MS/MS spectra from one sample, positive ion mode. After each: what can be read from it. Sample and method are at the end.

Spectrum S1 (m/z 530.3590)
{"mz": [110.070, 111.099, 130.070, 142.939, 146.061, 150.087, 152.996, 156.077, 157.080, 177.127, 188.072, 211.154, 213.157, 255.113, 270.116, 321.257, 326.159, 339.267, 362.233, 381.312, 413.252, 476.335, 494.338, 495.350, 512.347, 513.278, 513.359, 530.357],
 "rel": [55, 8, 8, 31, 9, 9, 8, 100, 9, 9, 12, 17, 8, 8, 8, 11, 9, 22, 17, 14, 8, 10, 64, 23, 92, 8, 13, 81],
 "label": ["C5H8N3+", "", "", "", "", "C4H12N3O3+", "", "C6H10N3O2+", "", "C12H17O+", "", "", "", "C15H15N2O2+", "", "C24H33+", "", "C24H35O+", "C21H32NO4+", "C25H39N3+•", "", "C28H46NO5+ loss of C2H2N2", "C30H44N3O3+ loss of 2 H2O", "", "C30H46N3O4+ loss of H2O", "", "", "C30H48N3O5+ precursor"]}
Result: [M+H]+ of C30H47N3O5; a weak lead is His-CDCA, CC(CCC(=O)NC(Cc1cnc[nH]1)C(=O)O)C1CCC2C3C(O)CC4CC(O)CCC4(C)C3CCC12C or something close to it. Retention 286 s.

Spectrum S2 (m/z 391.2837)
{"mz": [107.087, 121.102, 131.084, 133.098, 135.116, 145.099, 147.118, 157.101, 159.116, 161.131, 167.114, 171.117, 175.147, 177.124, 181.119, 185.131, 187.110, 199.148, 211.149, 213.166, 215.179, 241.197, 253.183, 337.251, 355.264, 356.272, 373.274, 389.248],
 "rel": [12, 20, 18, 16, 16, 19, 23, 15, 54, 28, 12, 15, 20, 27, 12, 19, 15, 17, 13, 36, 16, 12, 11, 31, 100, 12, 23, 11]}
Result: Composition C24H39O4+; not identified further. Retention 286 s.

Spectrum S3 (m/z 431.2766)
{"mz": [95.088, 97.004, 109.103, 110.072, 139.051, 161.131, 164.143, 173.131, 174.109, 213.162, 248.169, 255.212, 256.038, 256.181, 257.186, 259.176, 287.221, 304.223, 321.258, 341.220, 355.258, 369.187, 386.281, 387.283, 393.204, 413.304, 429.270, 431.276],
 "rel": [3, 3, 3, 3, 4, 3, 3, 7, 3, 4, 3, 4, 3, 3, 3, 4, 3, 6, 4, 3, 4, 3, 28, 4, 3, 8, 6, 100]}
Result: Ion formula probably C24H40NaO5+. Retention 289 s.

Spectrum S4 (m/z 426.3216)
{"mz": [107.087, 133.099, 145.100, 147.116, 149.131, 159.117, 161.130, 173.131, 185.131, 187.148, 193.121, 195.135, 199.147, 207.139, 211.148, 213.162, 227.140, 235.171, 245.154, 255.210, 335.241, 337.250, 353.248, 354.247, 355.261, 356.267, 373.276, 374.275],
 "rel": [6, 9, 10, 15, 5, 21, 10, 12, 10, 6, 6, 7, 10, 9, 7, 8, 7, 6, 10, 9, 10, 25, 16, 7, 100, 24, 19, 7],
 "label": ["", "", "C11H13+", "C11H15+", "C11H17+", "C12H15+", "", "", "", "C14H19+", "", "", "", "", "C16H19+", "", "", "", "", "", "", "", "", "", "C24H35O2+ loss of H9NO3", "", "", ""]}
Result: [M+NH4]+ of C24H40O5; a weak lead is cholic acid, CC(CCC(=O)O)C1CCC2C3C(O)CC4CC(O)CCC4(C)C3CC(O)C12C or something close to it. This scan alone may not settle the call. Retention 292 s.
Candidates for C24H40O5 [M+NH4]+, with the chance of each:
cholic acid, CC(CCC(=O)O)C1CCC2C3C(O)CC4CC(O)CCC4(C)C3CC(O)C12C: 35%
Muricholic acid, CC(CCC(=O)O)C1CCC2C3C(O)C(O)C4CC(O)CCC4(C)C3CCC12C: 20%
1,3,12-Trihydroxycholan-24-oic acid, CC(CCC(=O)O)C1CCC2C3CCC4CC(O)CC(O)C4(C)C3CC(O)C12C: 5%
something else: 40%

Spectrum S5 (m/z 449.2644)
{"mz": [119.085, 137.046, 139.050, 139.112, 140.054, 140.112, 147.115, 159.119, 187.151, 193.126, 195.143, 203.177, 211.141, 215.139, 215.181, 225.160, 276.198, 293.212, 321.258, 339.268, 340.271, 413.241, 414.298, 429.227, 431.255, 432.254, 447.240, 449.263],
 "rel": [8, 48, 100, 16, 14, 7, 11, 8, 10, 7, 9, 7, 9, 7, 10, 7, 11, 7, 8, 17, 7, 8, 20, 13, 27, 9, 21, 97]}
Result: Fragments with one fitting formula: 139.112 C9H15O+, 139.050 C6H7N2O2+. No confident formula. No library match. Retention 302 s.

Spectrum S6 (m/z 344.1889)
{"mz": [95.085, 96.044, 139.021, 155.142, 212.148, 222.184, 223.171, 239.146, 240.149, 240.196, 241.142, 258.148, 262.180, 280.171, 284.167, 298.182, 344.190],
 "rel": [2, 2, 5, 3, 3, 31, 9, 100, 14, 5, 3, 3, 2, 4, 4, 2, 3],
 "label": ["", "", "C7H7OS+", "", "", "C14H24NO+", "", "C14H23OS+", "", "C14H26NO2+", "", "", "", "", "C15H26NO2S+ loss of C2H4O2", "", "C17H30NO4S+ precursor"]}
Result: Ion formula probably C17H30NO4S+. Retention 303 s.

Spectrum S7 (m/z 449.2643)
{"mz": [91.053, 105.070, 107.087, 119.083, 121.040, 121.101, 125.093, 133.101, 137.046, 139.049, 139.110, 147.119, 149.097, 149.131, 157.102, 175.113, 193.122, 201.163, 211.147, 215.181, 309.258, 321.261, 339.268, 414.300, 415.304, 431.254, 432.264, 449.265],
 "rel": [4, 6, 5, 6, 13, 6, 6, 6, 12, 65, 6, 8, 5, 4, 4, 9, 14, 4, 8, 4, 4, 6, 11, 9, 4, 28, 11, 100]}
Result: Precursor loses H2O to 431.254. Fragments with one fitting formula: 133.101 C10H13+, 121.101 C9H13+. No confident formula. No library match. Retention 303 s.

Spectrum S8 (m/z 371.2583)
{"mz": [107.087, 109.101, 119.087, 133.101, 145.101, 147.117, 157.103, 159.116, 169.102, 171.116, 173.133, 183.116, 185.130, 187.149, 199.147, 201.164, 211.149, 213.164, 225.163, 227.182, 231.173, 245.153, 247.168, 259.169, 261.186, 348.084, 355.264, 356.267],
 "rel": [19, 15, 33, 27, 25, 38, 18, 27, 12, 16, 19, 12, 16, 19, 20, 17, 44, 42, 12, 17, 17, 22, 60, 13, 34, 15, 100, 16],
 "label": ["", "C8H13+", "", "C10H13+", "C11H13+", "C11H15+", "", "C12H15+", "C13H13+", "C13H15+", "C13H17+", "C14H15+", "", "", "C15H19+", "C15H21+", "C16H19+", "C16H21+", "C17H21+", "", "C16H23O+", "C16H21O2+", "C16H23O2+", "C17H23O2+", "", "", "", ""]}
Result: Likely formula C24H38O5 ([M+H-2H2O]+, ion C24H35O3+). Class: Steroids and steroid derivatives. Retention 310 s.

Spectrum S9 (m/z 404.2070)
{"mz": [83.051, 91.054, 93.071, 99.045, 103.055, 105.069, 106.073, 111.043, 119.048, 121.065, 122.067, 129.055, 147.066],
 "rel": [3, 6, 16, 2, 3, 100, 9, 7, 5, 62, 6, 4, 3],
 "label": ["", "C7H7+", "", "", "", "C8H9+", "", "C6H7O2+", "C8H7O+", "C8H9O+", "", "C6H9O3+", ""]}
Result: Ion formula probably C22H30NO6+. This scan alone may not settle the call. Retention 317 s.

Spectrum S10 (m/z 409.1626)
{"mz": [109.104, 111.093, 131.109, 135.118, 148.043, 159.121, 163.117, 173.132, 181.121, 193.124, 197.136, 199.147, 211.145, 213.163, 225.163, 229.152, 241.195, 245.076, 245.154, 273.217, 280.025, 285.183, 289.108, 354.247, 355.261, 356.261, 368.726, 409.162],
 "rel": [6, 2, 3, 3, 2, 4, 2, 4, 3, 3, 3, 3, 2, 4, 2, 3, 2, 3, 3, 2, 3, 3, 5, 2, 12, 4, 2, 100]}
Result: Ion formula probably C22H26NaO6+. This scan alone may not settle the call. Retention 318 s.

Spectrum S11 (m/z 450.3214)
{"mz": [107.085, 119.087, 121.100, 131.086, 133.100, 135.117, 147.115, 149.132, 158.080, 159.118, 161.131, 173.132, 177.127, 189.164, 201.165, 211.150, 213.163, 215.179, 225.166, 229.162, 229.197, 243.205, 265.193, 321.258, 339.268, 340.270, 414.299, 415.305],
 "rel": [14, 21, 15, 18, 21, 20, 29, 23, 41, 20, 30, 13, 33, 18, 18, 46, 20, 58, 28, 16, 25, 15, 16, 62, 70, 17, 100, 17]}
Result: [M+H]+ of C26H43NO5, probably Glycoursodeoxycholic acid, CC(CCC(=O)NCC(=O)O)C1CCC2C3C(O)CC4CC(O)CCC4(C)C3CCC12C. Retention 326 s.

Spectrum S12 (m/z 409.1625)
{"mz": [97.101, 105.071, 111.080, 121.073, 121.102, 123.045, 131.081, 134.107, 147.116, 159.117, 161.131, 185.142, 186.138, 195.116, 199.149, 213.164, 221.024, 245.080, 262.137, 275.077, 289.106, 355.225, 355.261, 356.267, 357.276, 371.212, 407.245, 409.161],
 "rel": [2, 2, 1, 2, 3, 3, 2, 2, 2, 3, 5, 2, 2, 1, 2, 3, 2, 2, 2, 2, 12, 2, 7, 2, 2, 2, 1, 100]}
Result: Ion formula probably C22H26NaO6+. Retention 328 s.

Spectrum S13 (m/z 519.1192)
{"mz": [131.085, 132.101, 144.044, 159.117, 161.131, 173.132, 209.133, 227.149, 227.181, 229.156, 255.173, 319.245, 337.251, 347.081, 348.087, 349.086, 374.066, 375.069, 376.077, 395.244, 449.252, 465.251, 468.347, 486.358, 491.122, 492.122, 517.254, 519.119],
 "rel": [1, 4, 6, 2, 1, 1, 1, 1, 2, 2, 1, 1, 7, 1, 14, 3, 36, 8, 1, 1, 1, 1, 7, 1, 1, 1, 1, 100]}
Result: Formula candidates: C25H24N2NaO7S+ (64% of fragment height). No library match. Retention 330 s.

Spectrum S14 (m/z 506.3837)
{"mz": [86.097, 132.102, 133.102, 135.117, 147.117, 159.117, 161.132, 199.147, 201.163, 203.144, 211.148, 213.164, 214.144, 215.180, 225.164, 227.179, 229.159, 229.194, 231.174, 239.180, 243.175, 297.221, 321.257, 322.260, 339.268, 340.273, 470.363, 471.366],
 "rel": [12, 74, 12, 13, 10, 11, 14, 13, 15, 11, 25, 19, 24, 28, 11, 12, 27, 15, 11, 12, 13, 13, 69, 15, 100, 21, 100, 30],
 "label": ["C5H12N+", "C6H14NO2+", "", "C10H15+", "C11H15+", "C12H15+", "C12H17+", "C15H19+", "C15H21+", "", "C16H19+", "C16H21+", "C11H20NO3+", "C16H23+", "C17H21+", "C17H23+", "", "C17H25+", "C16H23O+", "C18H23+", "C17H23O+", "", "", "", "", "", "C30H48NO3+ loss of 2 H2O", ""]}
Result: Composition C30H52NO5+; not identified further. Class: Steroids and steroid derivatives. Retention 373 s.

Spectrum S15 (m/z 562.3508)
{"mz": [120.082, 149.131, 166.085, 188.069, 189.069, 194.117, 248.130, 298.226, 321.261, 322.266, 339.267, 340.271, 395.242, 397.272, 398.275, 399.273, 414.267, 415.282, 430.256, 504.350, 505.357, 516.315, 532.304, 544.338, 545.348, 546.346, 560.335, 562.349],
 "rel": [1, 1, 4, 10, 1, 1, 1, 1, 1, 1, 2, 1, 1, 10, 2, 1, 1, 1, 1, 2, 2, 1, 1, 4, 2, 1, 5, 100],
 "label": ["", "C11H17+", "C9H12NO2+", "C9H11NNaO2+", "", "C11H16NO2+", "", "", "", "", "C24H35O+", "", "", "C26H37O3+", "", "", "", "", "C23H37NNaO5+", "", "", "", "C31H43NNaO5+ loss of C2H6", "C33H47NNaO4+ loss of H2O", "C33H48NNaO4+•", "", "", "C33H49NNaO5+ precursor"]}
Result: Likely Phe-DCA, CC(CCC(=O)NC(Cc1ccccc1)C(=O)O)C1CCC2C3CCC4CC(O)CCC4(C)C3CC(O)C12C or a close isomer (C33H49NO5, [M+Na]+). Retention 376 s.
Candidates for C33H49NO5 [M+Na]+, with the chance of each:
Phe-DCA, CC(CCC(=O)NC(Cc1ccccc1)C(=O)O)C1CCC2C3CCC4CC(O)CCC4(C)C3CC(O)C12C: 17%
Phenylalanine conjugated chenodeoxycholic acid, CC(CCC(=O)NC(Cc1ccccc1)C(=O)O)C1CCC2C3C(O)CC4CC(O)CCC4(C)C3CCC12C: 4%
CC(CCC(=O)NC(Cc1ccccc1)C(=O)O)C1CCC2C3C(O)CC4CCCCC4(C)C3CC(O)C12C (in silico): 4%
something else: 75%

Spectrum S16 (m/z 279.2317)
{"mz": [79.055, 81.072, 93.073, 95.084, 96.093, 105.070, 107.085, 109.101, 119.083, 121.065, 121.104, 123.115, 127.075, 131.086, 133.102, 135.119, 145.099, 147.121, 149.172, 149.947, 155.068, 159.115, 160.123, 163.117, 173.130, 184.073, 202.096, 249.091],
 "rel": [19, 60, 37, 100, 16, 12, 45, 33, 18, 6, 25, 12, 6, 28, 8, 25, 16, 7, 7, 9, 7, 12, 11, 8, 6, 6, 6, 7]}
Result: Composition C18H31O2+; not identified further. This scan alone may not settle the call. Some main peaks are unassigned, so the spectrum may be mixed. Retention 387 s.

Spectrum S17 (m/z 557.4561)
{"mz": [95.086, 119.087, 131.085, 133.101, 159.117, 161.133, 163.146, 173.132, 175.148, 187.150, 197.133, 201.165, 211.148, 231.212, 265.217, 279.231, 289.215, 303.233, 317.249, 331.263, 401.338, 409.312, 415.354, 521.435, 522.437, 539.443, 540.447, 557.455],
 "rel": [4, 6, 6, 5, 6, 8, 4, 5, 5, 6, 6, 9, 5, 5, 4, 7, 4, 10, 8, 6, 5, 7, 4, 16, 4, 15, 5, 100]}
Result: Composition C36H61O4+; not identified further. Retention 389 s.

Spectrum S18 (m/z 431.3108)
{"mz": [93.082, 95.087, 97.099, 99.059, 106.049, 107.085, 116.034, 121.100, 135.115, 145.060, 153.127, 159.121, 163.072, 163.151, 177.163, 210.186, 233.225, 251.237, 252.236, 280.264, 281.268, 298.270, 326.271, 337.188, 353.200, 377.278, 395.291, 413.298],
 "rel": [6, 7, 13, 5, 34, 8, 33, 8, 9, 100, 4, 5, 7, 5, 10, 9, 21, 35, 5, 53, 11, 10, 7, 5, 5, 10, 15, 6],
 "label": ["", "", "", "", "C3H8NO3+", "C8H11+", "C4H6NO3+", "C9H13+", "", "C5H9N2O3+", "C10H17O+", "", "", "", "C13H21+", "", "C17H29+", "C17H31O+", "", "", "", "", "", "", "", "", "C22H39N2O4+ loss of 2 H2O", ""]}
Result: [M+H]+ of C22H42N2O6; a weak lead is N-3-hydroxy-13-methyl-hexadecanoyl glycyl-serine, CC(C)CCCCCCCCCCCC(O)CC(=O)NCC(=O)NC(CO)C(=O)O or something close to it. Class: Carboxylic acids and derivatives. Retention 391 s.
Candidates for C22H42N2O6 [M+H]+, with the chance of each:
N-3-hydroxy-13-methyl-hexadecanoyl glycyl-serine, CC(C)CCCCCCCCCCCC(O)CC(=O)NCC(=O)NC(CO)C(=O)O: 63%
CCCCCCCCCCCCCCC(O)CC(=O)NCC(=O)NC(CO)C(=O)O (in silico): 4%
something else: 33%

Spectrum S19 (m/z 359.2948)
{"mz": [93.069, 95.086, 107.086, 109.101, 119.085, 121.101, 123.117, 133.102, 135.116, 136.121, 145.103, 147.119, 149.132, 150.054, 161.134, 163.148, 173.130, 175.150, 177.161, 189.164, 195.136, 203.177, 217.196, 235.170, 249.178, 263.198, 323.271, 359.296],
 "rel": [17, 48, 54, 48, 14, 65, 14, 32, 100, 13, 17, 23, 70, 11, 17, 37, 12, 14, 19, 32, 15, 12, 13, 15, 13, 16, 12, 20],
 "label": ["C7H9+", "C7H11+", "C8H11+", "C8H13+", "C9H11+", "C9H13+", "C9H15+", "", "C10H15+", "", "", "", "C11H17+", "", "", "C12H19+", "", "", "", "C14H21+", "", "", "", "", "", "", "", "C24H39O2+ precursor"]}
Result: [M+H-H2O]+ of C24H40O3; a weak lead is Lithocholic acid, CC(CCC(=O)O)C1CCC2C3CCC4CC(O)CCC4(C)C3CCC12C or something close to it. Retention 415 s.
Candidates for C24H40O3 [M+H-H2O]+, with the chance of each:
Lithocholic acid, CC(CCC(=O)O)C1CCC2C3CCC4CC(O)CCC4(C)C3CCC12C: 47%
CC(CCC(=O)O)C1CCC2C3CCC4CCCC(O)C4(C)C3CCC12C: 4%
CC(CCC1CCC2C3CCC4CC(O)CCC4(C)C3CCC12C)C(=O)O: 3%
something else: 46%

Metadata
Organism or sample type: Mus musculus
MS platform: impact
This injection: material: caecum tissue; health: healthy; method: C18 RP-UHPLC, Bruker Maxis Impact, positive ESI; extract: methanol-water (1:1)
Project: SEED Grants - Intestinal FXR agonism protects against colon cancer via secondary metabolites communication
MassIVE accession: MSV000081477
